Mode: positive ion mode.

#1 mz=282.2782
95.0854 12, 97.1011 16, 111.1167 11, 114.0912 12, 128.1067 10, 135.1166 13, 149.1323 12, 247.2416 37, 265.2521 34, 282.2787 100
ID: A weak lead: FA 18:1 amide, C18H35NO, [M+H]+. (p = 0.50). Eluted at 1541 s.
Peak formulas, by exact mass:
- m/z 95.0854 C7H11+
- m/z 97.1011 C7H13+
- m/z 111.1167 C8H15+
- m/z 114.0912 C6H12NO+
- m/z 128.1067 C7H14NO+
- m/z 135.1166 C10H15+
- m/z 149.1323 C11H17+
- m/z 247.2416 C18H31+
- m/z 265.2521 C18H33O+
- m/z 282.2787 precursor

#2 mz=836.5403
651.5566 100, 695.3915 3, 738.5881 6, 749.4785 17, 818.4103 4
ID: Ion formula probably C46H79NO10P+. Eluted at 1544 s.
Peak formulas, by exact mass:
- m/z 651.5566 C40H75O6+
- m/z 749.4785 C45H68NO6P+•

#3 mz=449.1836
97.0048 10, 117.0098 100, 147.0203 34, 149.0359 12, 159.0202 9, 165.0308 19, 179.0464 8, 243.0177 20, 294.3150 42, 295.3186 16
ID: Ion formula probably C20H35O7P2+. (p = 0.58). Eluted at 1544 s.
Peak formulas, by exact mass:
- m/z 97.0048 CH6O3P+
- m/z 147.0203 C5H8O3P+
- m/z 149.0359 C5H10O3P+
- m/z 159.0202 C6H8O3P+
- m/z 165.0308 C5H10O4P+
- m/z 179.0464 C6H12O4P+
- m/z 243.0177 C6H13O6P2+

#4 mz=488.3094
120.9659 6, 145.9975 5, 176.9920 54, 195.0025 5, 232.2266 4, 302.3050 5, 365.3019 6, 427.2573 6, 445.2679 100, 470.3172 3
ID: Probably LPE O-18:1, C23H48NO6P, as [M+Na]+. (p = 0.72). Eluted at 1560 s.
Peak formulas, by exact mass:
- m/z 145.9975 C2H6NNaO3P+
- m/z 176.9920 C3H7NaO5P+
- m/z 195.0025 C3H9NaO6P+
- m/z 232.2266 C13H30NO2+
- m/z 302.3050 C18H40NO2+
- m/z 365.3019 C21H42NaO3+
- m/z 427.2573 C21H41NaO5P+
- m/z 445.2679 C21H43NaO6P+

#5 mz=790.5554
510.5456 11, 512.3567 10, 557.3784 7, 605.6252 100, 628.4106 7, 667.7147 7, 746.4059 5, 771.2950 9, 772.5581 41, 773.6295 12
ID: Ion formula probably C42H81NO10P+. This scan alone may not settle the call. Eluted at 1562 s.

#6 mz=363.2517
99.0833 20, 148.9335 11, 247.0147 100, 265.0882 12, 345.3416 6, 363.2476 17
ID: The ion is C22H35O4+. This scan alone may not settle the call. Much of the strong signal is not assigned to this ion. Eluted at 1568 s.

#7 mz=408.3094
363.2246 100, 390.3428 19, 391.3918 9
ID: Ion formula probably C24H42NO4+. This scan alone may not settle the call. Much of the strong signal is not assigned to this ion. Eluted at 1571 s.

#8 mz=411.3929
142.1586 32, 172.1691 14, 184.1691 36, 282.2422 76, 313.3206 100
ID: C25H51N2O2+; most likely C25H50N2O2 as [M+H]+. No structure assigned. Class: Fatty Acyls. (p = 0.72). Eluted at 1575 s.
Peak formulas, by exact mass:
- m/z 142.1586 C9H20N+
- m/z 172.1691 C10H22NO+
- m/z 184.1691 C11H22NO+
- m/z 282.2422 C17H32NO2+
- m/z 313.3206 C19H41N2O+

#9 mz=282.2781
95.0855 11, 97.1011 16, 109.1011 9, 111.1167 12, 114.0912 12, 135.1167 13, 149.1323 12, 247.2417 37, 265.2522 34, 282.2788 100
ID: A weak lead: FA 18:1 amide, C18H35NO, [M+H]+. (p = 0.53). Eluted at 1607 s.
Peak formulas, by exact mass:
- m/z 95.0855 C7H11+
- m/z 97.1011 C7H13+
- m/z 109.1011 C8H13+
- m/z 111.1167 C8H15+
- m/z 114.0912 C6H12NO+
- m/z 135.1167 C10H15+
- m/z 149.1323 C11H17+
- m/z 247.2417 C18H31+
- m/z 265.2522 C18H33O+
- m/z 282.2788 precursor

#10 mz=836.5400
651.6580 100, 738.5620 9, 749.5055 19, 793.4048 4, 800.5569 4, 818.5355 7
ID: The ion is C46H79NO10P+. This scan alone may not settle the call. Much of the strong signal is not assigned to this ion. Eluted at 1609 s.

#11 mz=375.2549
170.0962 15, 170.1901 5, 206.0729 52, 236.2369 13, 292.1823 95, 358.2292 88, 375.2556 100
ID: Neutral losses: NH3 to 358.2292. Low-mass fragments fit 170.1901 C11H24N+, 170.0962 C12H12N+. Candidate ion formulas, none certain: C23H36ClN2+ 0.48. Eluted at 1623 s.

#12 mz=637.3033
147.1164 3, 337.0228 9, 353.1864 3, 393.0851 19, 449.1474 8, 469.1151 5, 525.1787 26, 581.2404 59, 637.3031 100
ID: Neutral losses: C4H8 to 581.2404. Low-mass fragments fit 147.1164 C11H15+. Eluted at 1627 s.

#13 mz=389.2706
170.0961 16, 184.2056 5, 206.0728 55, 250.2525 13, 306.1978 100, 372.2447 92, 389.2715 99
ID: Neutral losses: NH3 to 372.2447. Low-mass fragments fit 170.0961 C12H12N+. Candidate ion formulas, none certain: C24H38ClN2+ 0.46. Eluted at 1630 s.

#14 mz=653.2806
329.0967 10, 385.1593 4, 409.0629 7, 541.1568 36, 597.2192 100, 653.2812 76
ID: Neutral losses: C4H8 to 597.2192. Candidate ion formulas, none certain: C50H37O+ 0.09. Eluted at 1633 s.

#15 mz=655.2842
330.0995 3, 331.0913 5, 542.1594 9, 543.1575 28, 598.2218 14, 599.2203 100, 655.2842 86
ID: Candidate ion formulas, none certain: C34H43N2O11+ 0.11. Eluted at 1644 s.

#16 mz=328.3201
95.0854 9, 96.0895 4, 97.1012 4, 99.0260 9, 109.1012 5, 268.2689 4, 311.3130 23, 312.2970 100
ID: Ion formula probably C20H42NO2+. Much of the strong signal is not assigned to this ion. Eluted at 1648 s.

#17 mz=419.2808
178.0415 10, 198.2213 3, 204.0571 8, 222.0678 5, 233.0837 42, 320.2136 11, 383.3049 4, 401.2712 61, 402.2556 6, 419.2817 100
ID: Neutral losses: NH3 to 402.2556, H2O to 401.2712. Candidate ion formulas, none certain: C25H40ClN2O+ 0.52. If right, neutral C25H39ClN2O, [M+H]+. Assuming C25H40ClN2O+: fragments: 402.2556 C25H37ClNO+, 401.2712 C25H38ClN2+, 383.3049 C25H39N2O+, 320.2136 C20H31ClN+, 233.0837 C13H14ClN2+, 222.0678 C12H13ClNO+, 204.0571 C12H11ClN+, 198.2213 C13H28N+, 178.0415 C10H9ClN+. Eluted at 1655 s.

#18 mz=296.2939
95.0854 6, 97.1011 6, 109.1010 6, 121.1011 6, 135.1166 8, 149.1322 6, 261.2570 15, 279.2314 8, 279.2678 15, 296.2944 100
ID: A weak lead: FA 19:1 amide, C19H37NO, [M+H]+. (p = 0.69). Eluted at 1662 s.
Peak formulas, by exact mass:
- m/z 95.0854 C7H11+
- m/z 97.1011 C7H13+
- m/z 109.1010 C8H13+
- m/z 121.1011 C9H13+
- m/z 135.1166 C10H15+
- m/z 149.1322 C11H17+
- m/z 261.2570 C19H33+
- m/z 279.2678 C19H35O+
- m/z 296.2944 precursor

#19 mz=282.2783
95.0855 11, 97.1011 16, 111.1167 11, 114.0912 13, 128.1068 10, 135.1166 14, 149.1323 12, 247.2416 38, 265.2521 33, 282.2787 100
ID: A weak lead: FA 18:1 amide, C18H35NO, [M+H]+. (p = 0.53). Eluted at 1673 s.
Peak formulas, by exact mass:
- m/z 95.0855 C7H11+
- m/z 97.1011 C7H13+
- m/z 111.1167 C8H15+
- m/z 114.0912 C6H12NO+
- m/z 128.1068 C7H14NO+
- m/z 135.1166 C10H15+
- m/z 149.1323 C11H17+
- m/z 247.2416 C18H31+
- m/z 265.2521 C18H33O+
- m/z 282.2787 precursor

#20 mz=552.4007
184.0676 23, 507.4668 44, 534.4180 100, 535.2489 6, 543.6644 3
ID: Ion formula probably C28H59NO7P+. Much of the strong signal is not assigned to this ion. Eluted at 1687 s.

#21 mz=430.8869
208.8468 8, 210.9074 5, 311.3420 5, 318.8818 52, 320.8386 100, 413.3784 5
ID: Likely inorganic or metal-containing ion. This scan alone may not settle the call. (p = 0.78). Eluted at 1705 s.

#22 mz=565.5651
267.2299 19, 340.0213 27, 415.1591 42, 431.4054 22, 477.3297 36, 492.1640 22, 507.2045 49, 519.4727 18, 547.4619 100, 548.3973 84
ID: The ion is C36H73N2O2+. This scan alone may not settle the call. Much of the strong signal is not assigned to this ion. Eluted at 1712 s.

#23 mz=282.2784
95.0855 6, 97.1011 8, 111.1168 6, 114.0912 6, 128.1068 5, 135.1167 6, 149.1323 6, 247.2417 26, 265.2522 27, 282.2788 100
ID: A weak lead: FA 18:1 amide, C18H35NO, [M+H]+. (p = 0.50). Eluted at 1737 s.
Peak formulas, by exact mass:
- m/z 95.0855 C7H11+
- m/z 97.1011 C7H13+
- m/z 111.1168 C8H15+
- m/z 114.0912 C6H12NO+
- m/z 128.1068 C7H14NO+
- m/z 135.1167 C10H15+
- m/z 149.1323 C11H17+
- m/z 247.2417 C18H31+
- m/z 265.2522 C18H33O+
- m/z 282.2788 precursor

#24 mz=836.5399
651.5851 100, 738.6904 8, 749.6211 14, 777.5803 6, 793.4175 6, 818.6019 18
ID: C46H79NO10P+; most likely C46H78NO10P as [M+H]+. No structure assigned. Class: Glycerophospholipids. This scan alone may not settle the call. (p = 0.93). Eluted at 1739 s.

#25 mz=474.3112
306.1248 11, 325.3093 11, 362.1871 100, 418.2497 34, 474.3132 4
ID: Ion formula probably C28H45NO3P+. Class: Benzene and substituted derivatives. This scan alone may not settle the call. (p = 0.71). Eluted at 1747 s.
Structure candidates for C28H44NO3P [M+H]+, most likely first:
- CC(C)(C)c1ccc(OP(N)(=O)Oc2ccc(C(C)(C)C)cc2C(C)(C)C)c(C(C)(C)C)c1 (in silico), p=0.11
- other, p=0.89
Peak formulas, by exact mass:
- m/z 306.1248 C16H21NO3P+
- m/z 362.1871 C20H29NO3P+
- m/z 418.2497 C24H37NO3P+
- m/z 474.3132 precursor

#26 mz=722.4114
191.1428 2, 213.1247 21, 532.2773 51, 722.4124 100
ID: Tentatively Antioxidant TH-1790, Cc1cc(C(C)(C)C)c(O)c(C)c1Cn1c(=O)n(Cc2c(C)cc(C(C)(C)C)c(O)c2C)c(=O)n(Cc2c(C)cc(C(C)(C)C)c(O)c2C)c1=O (C42H57N3O6, [M+Na]+). Class: Benzene and substituted derivatives. (p = 0.57). Eluted at 1754 s.
Structure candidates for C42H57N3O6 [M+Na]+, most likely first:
- Antioxidant TH-1790, Cc1cc(C(C)(C)C)c(O)c(C)c1Cn1c(=O)n(Cc2c(C)cc(C(C)(C)C)c(O)c2C)c(=O)n(Cc2c(C)cc(C(C)(C)C)c(O)c2C)c1=O, p=0.57
- CCc1cc(Cn2c(=O)n(Cc3cc(CC)c(O)c(C(C)(C)C)c3)c(=O)n(Cc3cc(CC)c(O)c(C(C)(C)C)c3)c2=O)cc(C(C)(C)C)c1O, p=0.04
- CC(C)c1cc(Cn2c(=O)n(Cc3cc(C(C)C)c(O)c(C(C)C)c3)c(=O)n(Cc3cc(C(C)C)c(O)c(C(C)C)c3)c2=O)cc(C(C)C)c1O, p=0.04
- other, p=0.35
Peak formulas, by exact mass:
- m/z 191.1428 C13H19O+
- m/z 213.1247 C13H18NaO+
- m/z 722.4124 precursor

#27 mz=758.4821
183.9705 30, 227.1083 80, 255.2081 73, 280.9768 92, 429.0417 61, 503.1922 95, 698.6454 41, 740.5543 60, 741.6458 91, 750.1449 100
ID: Ion formula probably C44H64N5O6+. This ion alone may not settle the call. Much of the strong signal is not assigned to this ion. Eluted at 1757 s.

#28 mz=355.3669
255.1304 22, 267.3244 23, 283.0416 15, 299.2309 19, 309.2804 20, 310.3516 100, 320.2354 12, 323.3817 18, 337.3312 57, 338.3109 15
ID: Likely siloxane background ion. This scan alone may not settle the call. (p = 0.93). Eluted at 1762 s.

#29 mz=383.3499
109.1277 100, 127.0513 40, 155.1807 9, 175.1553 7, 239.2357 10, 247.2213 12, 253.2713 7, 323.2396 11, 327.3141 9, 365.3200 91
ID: Ion formula probably C24H47O3+. This scan alone may not settle the call. Much of the strong signal is not assigned to this ion. Eluted at 1769 s.

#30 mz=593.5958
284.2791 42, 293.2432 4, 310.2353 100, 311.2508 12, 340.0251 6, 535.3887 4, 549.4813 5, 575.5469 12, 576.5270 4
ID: Ion formula probably C38H77N2O2+. This scan alone may not settle the call. Much of the strong signal is not assigned to this ion. Eluted at 1782 s.

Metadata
Source: Mus musculus
Acquired on: LTQ Orbitrap Velos
Preparation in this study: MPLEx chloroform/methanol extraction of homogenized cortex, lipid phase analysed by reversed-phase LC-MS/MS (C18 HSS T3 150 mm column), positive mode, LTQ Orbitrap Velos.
Strain: C57BL/6J
Extract: MPLEx chloroform/methanol, lipid phase
Time: 4 days
Material: brain cortex
Method: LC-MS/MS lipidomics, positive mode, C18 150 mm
Treatment: wild-type West Nile virus
Data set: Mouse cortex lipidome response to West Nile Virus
